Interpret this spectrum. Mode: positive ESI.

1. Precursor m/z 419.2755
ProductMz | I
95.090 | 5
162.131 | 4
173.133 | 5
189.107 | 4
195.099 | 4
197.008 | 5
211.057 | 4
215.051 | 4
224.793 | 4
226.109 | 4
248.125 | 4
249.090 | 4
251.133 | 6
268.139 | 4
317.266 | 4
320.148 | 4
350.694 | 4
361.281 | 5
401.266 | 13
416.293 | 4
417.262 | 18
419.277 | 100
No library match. Formula: undetermined. Precursor loses H2O to 401.266. Small ions: 173.133 C13H17+. Retention 5.2 min.

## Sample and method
Organism listed for the study: Homo sapiens
Instrument: maXis
Study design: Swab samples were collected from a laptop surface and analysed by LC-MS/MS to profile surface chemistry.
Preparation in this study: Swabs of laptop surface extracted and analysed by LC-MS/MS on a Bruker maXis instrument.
Sample: setting: laptop surface; material: laptop surface swab
Study: laptop v3
Tags: Laptop
